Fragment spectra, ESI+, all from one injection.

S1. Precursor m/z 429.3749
{"masses": [429.3723, 81.0701, 411.3624, 95.0854, 109.1016, 135.1169, 69.0703, 133.1008, 149.0963, 149.9136], "heights": [100, 34, 33, 30, 9, 9, 8, 8, 8, 7], "ion": ["precursor", "C6H9+", "C29H47O+ (loss of H2O)", "C7H11+", "C8H13+", "C10H15+", "C5H9+", "", "C10H13O+", ""]}
Annotation: The ion is C29H49O2+. This scan alone may not settle the call. tR 25 s.
Possible structures for C29H48O2 [M+H]+ (probability): 24% CCC(CCC(C)C1CCC2C3C(=O)C=C4CC(O)CCC4(C)C3CCC12C)C(C)C; 12% Stigmastane-3,6-dione, CCC(CCC(C)C1CCC2C3CC(=O)C4CC(=O)CCC4(C)C3CCC12C)C(C)C; 9% CCC(CCC(C)C1CCC2C3CC(=O)C4(O)CC=CCC4(C)C3CCC12C)C(C)C; 6% CCC(CCC(C)C1CCC2C3C(C=O)=C4CC(O)CCC4(C)C3CCC12C)C(C)C; 5% CCC(CCC(C)C1CCC2C3CCC4CC(=O)CCC4(C)C34OC4CC12C)C(C)C; 44% other

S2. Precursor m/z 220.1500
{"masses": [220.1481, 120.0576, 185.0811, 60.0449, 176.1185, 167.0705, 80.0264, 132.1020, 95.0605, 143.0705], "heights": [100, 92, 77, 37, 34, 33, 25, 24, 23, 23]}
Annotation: Fragments with one fitting formula: 60.0449 C2H6NO+. Formula: undetermined. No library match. tR 36 s.

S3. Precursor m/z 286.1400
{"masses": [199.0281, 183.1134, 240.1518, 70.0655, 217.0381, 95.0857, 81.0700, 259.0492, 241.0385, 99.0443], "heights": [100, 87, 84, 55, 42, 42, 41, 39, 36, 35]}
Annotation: Ion formula probably C12H20N3O5+. This scan alone may not settle the call. tR 43 s.

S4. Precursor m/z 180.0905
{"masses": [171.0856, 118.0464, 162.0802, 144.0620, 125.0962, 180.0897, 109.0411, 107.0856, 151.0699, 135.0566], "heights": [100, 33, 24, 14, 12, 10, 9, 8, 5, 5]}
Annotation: Neutral losses: H2O to 162.0802. Fragments with one fitting formula: 107.0856 C8H11+. Formula: undetermined. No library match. tR 55 s.

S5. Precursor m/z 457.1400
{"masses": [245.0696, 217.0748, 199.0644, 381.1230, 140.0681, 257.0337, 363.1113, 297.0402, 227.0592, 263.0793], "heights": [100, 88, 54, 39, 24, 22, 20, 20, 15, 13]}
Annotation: Formula candidates: C21H26N2NaO6S+ 0.16. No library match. tR 60 s.

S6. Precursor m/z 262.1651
{"masses": [86.0966, 209.1172, 132.1019, 151.0755, 215.0595, 95.0494, 127.0755, 109.0648, 149.0961, 191.1071], "heights": [100, 72, 68, 59, 57, 56, 52, 34, 33, 32], "ion": ["", "C12H17O3+ (loss of 2 H2O + NH3)", "", "C9H11O2+", "", "C6H7O+", "C7H11O2+", "C7H9O+", "C10H13O+", "C12H15O2+ (loss of H9NO3)"]}
Annotation: The ion is C12H24NO5+. This scan alone may not settle the call. tR 74 s.

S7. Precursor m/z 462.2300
{"masses": [265.1435, 247.1330, 129.0548, 175.0759, 167.0707, 99.0443, 205.0863, 203.1069, 69.0340, 81.0338], "heights": [100, 43, 37, 19, 15, 14, 13, 13, 12, 12], "ion": ["C15H21O4+", "C15H19O3+", "C6H9O3+", "C11H11O2+", "C9H11O3+", "C5H7O2+", "C12H13O3+", "C13H15O2+", "C4H5O+", "C5H5O+"]}
Annotation: [M+NH4]+ of C21H32O10; a weak lead is dihydrophaseic acid 4-O-glucoside, CC(C=CC1(O)C2(C)COC1(C)CC(OC1OC(CO)C(O)C(O)C1O)C2)=CC(=O)O or something close to it. Class: Prenol lipids. tR 86 s.
Possible structures for C21H32O10 [M+NH4]+ (probability): 29% dihydrophaseic acid 4-O-glucoside, CC(C=CC1(O)C2(C)COC1(C)CC(OC1OC(CO)C(O)C(O)C1O)C2)=CC(=O)O; 71% other

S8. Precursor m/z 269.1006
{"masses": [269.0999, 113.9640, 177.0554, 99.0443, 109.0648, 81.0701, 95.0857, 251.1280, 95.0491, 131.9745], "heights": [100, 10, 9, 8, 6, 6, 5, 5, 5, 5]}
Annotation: Fragments with one fitting formula: 109.0648 C7H9O+, 99.0443 C5H7O2+, 95.0857 C7H11+, 95.0491 C6H7O+, 81.0701 C6H9+. Formula: undetermined. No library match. tR 92 s.

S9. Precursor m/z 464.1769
{"masses": [127.0390, 145.0496, 103.0390, 85.0286, 163.0603, 97.0287, 249.0754, 205.0477, 207.0652, 109.0284], "heights": [100, 78, 75, 62, 32, 21, 20, 18, 16, 16], "ion": ["C6H7O3+", "C6H9O4+", "C4H7O3+", "C4H5O2+", "C6H11O5+", "C5H5O2+", "C13H13O5+", "", "C11H11O4+", "C6H5O2+"]}
Annotation: [M+NH4]+ of C19H26O12; a weak lead is COc1cc(OC2OC(COC(=O)CC(C)(O)CC(=O)O)C(O)C(O)C2O)ccc1O or something close to it. tR 100 s.
Possible structures for C19H26O12 [M+NH4]+ (probability): 28% COc1cc(OC2OC(COC(=O)CC(C)(O)CC(=O)O)C(O)C(O)C2O)ccc1O; 72% other

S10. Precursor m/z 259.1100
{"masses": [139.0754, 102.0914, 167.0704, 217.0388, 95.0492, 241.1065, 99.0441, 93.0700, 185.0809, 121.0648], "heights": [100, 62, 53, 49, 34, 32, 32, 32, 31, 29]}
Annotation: Fragments with one fitting formula: 121.0648 C8H9O+, 102.0914 C5H12NO+, 99.0441 C5H7O2+, 95.0492 C6H7O+, 93.0700 C7H9+. Formula: undetermined. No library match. tR 104 s.

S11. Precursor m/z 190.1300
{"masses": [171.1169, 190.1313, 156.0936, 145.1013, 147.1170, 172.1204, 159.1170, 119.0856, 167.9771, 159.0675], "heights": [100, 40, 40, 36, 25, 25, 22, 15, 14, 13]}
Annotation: Formula: undetermined. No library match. tR 114 s.

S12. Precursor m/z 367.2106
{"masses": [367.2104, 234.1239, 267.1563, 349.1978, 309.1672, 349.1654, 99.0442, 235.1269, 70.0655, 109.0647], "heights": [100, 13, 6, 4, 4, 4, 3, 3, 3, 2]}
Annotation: Fragments with one fitting formula: 109.0647 C7H9O+, 99.0442 C5H7O2+, 70.0655 C4H8N+. Formula: undetermined. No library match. tR 132 s.

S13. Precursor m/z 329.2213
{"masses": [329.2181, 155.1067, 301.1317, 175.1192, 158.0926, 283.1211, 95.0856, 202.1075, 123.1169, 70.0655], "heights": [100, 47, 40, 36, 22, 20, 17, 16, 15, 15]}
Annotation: Fragments with one fitting formula: 155.1067 C9H15O2+, 123.1169 C9H15+, 95.0856 C7H11+, 70.0655 C4H8N+. Formula: undetermined. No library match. tR 149 s.

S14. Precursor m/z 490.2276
{"masses": [127.0390, 103.0390, 145.0496, 85.0286, 163.0602, 307.1021, 99.0441, 97.0284, 109.0284, 187.0600], "heights": [100, 85, 72, 65, 56, 11, 10, 10, 9, 7], "ion": ["C6H7O3+", "C4H7O3+", "C6H9O4+", "C4H5O2+", "C6H11O5+", "C12H19O9+", "C5H7O2+", "C5H5O2+", "C6H5O2+", "C8H11O5+"]}
Annotation: [M+NH4]+ of C22H32O11; a weak lead is CC(CCc1ccc(O)cc1)OC1OC(COC(=O)CC(C)(O)CC(=O)O)C(O)C(O)C1O or something close to it. tR 154 s.
Possible structures for C22H32O11 [M+NH4]+ (probability): 24% CC(CCc1ccc(O)cc1)OC1OC(COC(=O)CC(C)(O)CC(=O)O)C(O)C(O)C1O; 76% other

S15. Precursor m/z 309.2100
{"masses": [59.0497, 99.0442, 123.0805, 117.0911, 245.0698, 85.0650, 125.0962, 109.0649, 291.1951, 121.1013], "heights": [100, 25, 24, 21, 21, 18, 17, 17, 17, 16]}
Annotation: Fragments with one fitting formula: 117.0911 C6H13O2+, 109.0649 C7H9O+, 99.0442 C5H7O2+, 85.0650 C5H9O+, 59.0497 C3H7O+. Formula: undetermined. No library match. tR 171 s.

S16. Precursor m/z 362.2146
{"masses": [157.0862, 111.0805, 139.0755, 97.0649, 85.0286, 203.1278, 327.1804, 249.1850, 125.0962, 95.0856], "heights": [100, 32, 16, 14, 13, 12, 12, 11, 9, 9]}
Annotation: Fragments with one fitting formula: 157.0862 C8H13O3+, 111.0805 C7H11O+, 97.0649 C6H9O+, 95.0856 C7H11+, 85.0286 C4H5O2+. Formula: undetermined. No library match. tR 218 s.

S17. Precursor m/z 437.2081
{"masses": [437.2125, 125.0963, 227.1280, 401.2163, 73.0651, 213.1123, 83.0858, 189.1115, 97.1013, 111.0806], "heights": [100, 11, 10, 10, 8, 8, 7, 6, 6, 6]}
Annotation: Fragments with one fitting formula: 111.0806 C7H11O+, 97.1013 C7H13+, 83.0858 C6H11+, 73.0651 C4H9O+. Formula: undetermined. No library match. tR 231 s.

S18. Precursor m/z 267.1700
{"masses": [85.0650, 151.1121, 249.1857, 95.0857, 71.0859, 99.0805, 81.0701, 93.0701, 133.1013, 225.1853], "heights": [100, 24, 18, 12, 12, 11, 9, 8, 8, 7], "ion": ["C5H9O+", "C10H15O+", "", "C7H11+", "C5H11+", "C6H11O+", "C6H9+", "C7H9+", "", ""]}
Annotation: Ion formula probably C14H23N2O3+. The call may need more than this one scan. tR 281 s.

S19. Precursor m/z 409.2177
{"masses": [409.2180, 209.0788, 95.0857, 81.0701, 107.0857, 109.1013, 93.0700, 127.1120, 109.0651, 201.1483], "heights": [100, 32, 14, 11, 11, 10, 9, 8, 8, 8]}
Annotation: Fragments with one fitting formula: 127.1120 C8H15O+, 109.1013 C8H13+, 109.0651 C7H9O+, 107.0857 C8H11+, 95.0857 C7H11+, 93.0700 C7H9+, 81.0701 C6H9+. Formula: undetermined. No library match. tR 295 s.

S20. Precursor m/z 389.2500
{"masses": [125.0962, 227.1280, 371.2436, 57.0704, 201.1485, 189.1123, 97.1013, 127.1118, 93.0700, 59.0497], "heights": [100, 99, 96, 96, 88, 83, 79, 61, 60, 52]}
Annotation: Fragments with one fitting formula: 127.1118 C8H15O+, 97.1013 C7H13+, 93.0700 C7H9+, 59.0497 C3H7O+, 57.0704 C4H9+. Formula: undetermined. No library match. tR 303 s.

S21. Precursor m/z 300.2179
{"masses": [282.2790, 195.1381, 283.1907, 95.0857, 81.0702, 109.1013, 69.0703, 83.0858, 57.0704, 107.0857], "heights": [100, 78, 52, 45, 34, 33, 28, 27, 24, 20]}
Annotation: Neutral losses: NH3 to 283.1907. Fragments with one fitting formula: 109.1013 C8H13+, 107.0857 C8H11+, 95.0857 C7H11+, 83.0858 C6H11+, 81.0702 C6H9+, 69.0703 C5H9+, 57.0704 C4H9+. Formula: undetermined. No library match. tR 307 s.

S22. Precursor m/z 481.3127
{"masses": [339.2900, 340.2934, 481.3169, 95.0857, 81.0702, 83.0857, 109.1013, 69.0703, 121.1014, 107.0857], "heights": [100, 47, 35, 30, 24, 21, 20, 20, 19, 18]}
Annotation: The ion is C23H47NO7P+. Class: Glycerophospholipids. The selected precursor is its M+1 isotope peak. tR 308 s.

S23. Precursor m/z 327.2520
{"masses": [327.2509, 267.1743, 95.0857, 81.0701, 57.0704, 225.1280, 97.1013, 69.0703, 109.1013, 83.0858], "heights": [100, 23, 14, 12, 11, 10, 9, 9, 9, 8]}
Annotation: Fragments with one fitting formula: 109.1013 C8H13+, 97.1013 C7H13+, 95.0857 C7H11+, 83.0858 C6H11+, 81.0701 C6H9+, 69.0703 C5H9+, 57.0704 C4H9+. Formula: undetermined. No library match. tR 321 s.

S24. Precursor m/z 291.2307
{"masses": [179.1068, 291.2317, 57.0704, 89.0598, 235.1694, 85.0650, 95.0855, 81.0701, 251.0468, 71.0858], "heights": [100, 44, 43, 16, 16, 15, 14, 14, 12, 11], "ion": ["C11H15O2+", "precursor", "C4H9+", "", "C15H23O2+ (loss of C4H8)", "C5H9O+", "C7H11+", "C6H9+", "", "C5H11+"]}
Annotation: Ion formula probably C19H31O2+. tR 334 s.

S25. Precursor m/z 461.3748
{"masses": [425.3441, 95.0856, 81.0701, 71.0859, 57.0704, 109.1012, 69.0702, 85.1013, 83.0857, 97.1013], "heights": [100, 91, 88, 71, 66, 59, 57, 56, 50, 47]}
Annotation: Fragments with one fitting formula: 109.1012 C8H13+, 97.1013 C7H13+, 95.0856 C7H11+, 85.1013 C6H13+, 83.0857 C6H11+, 81.0701 C6H9+, 71.0859 C5H11+, 69.0702 C5H9+, 57.0704 C4H9+. Formula: undetermined. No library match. tR 340 s.

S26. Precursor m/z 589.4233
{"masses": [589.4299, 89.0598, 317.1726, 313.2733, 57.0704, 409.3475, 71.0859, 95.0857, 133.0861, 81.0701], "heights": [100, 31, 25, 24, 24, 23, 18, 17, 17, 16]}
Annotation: Fragments with one fitting formula: 95.0857 C7H11+, 89.0598 C4H9O2+, 81.0701 C6H9+, 71.0859 C5H11+, 57.0704 C4H9+. Formula candidates: C32H62O7P+ 0.49. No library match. tR 341 s.

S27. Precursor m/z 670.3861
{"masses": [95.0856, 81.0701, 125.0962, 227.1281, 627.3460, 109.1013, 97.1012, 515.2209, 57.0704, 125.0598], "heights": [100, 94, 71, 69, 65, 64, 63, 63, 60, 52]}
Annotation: Fragments with one fitting formula: 125.0598 C7H9O2+, 109.1013 C8H13+, 97.1012 C7H13+, 95.0856 C7H11+, 81.0701 C6H9+, 57.0704 C4H9+. Formula candidates: C38H57NO7P+ 0.17. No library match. tR 358 s.

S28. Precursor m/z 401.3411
{"masses": [291.2678, 401.3408, 292.2708, 81.0701, 95.0856, 133.1013, 135.1168, 151.1120, 57.0704, 383.3345], "heights": [100, 12, 7, 7, 6, 6, 5, 5, 5, 5], "ion": ["C20H35O+", "precursor", "", "C6H9+", "C7H11+", "", "C10H15+", "C10H15O+", "C4H9+", ""]}
Annotation: Ion C27H45O2+, likely [M+H]+ of C27H44O2; structure open. Class: Steroids and steroid derivatives. tR 358 s.

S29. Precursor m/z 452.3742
{"masses": [111.0442, 161.0964, 179.1069, 133.1013, 107.0856, 81.0701, 93.0701, 97.0286, 95.0856, 69.0703], "heights": [100, 57, 56, 41, 19, 13, 12, 9, 8, 8], "ion": ["C6H7O2+", "C11H13O+", "C11H15O2+", "", "C8H11+", "C6H9+", "C7H9+", "C5H5O2+", "C7H11+", "C5H9+"]}
Annotation: Ion formula probably C27H50NO4+. tR 366 s.

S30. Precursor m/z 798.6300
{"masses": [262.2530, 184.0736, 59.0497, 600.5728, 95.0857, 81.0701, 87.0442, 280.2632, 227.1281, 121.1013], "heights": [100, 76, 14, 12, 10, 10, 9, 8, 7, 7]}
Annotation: Fragments with one fitting formula: 95.0857 C7H11+, 87.0442 C4H7O2+, 81.0701 C6H9+, 59.0497 C3H7O+. Formula: undetermined. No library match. tR 385 s.

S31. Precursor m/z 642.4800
{"masses": [369.2277, 123.0805, 87.0442, 57.0704, 73.0288, 81.0701, 95.0856, 227.1286, 411.3616, 59.0496], "heights": [100, 83, 58, 54, 54, 49, 49, 41, 38, 38], "ion": ["", "", "C4H7O2+", "C4H9+", "C3H5O2+", "C6H9+", "C7H11+", "C12H19O4+", "", "C3H7O+"]}
Annotation: Ion C32H68NO11+, likely [M+NH4]+ of C32H64O11; structure open. This scan alone may not settle the call. tR 393 s.
Possible structures for C32H64O11 [M+NH4]+ (probability): 12% CCCCCCCCCCCCCOCCOCCOCCOCCOCCOCCOCCOCCOCCOC=O (in silico); 4% CCCCCCCCCCCCCOCCOCCOCCOCCOCCOCCOCCOCCOCCC(=O)O; 84% other

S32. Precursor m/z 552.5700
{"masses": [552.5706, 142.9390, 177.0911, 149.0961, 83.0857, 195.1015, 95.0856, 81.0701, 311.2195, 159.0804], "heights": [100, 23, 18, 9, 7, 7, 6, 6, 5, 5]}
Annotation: Fragments with one fitting formula: 95.0856 C7H11+, 83.0857 C6H11+, 81.0701 C6H9+. Formula: undetermined. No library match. tR 419 s.

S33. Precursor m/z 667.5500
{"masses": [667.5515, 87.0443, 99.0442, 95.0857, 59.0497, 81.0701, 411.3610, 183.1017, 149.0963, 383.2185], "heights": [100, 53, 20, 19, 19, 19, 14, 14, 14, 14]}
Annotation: Fragments with one fitting formula: 149.0963 C10H13O+, 99.0442 C5H7O2+, 95.0857 C7H11+, 87.0443 C4H7O2+, 81.0701 C6H9+, 59.0497 C3H7O+. Formula: undetermined. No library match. tR 422 s.

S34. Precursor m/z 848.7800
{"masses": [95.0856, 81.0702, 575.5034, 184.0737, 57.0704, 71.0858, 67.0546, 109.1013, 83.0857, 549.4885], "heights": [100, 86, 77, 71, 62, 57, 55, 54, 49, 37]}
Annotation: Fragments with one fitting formula: 109.1013 C8H13+, 95.0856 C7H11+, 83.0857 C6H11+, 81.0702 C6H9+, 71.0858 C5H11+, 67.0546 C5H7+, 57.0704 C4H9+. Formula: undetermined. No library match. tR 453 s.

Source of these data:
Sample origin: Homo sapiens
Acquired on: Q Exactive
Study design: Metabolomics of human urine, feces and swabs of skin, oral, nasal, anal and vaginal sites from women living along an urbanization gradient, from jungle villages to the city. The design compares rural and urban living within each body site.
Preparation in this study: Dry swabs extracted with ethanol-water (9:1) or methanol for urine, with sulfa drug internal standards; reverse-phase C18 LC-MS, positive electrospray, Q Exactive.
Extract: ethanol-water (9:1)
Clinical group: healthy
Method: C18 positive ESI, Q Exactive
Material: nasal cavity
Title: Amerindians UrbanizationGradient
Accession: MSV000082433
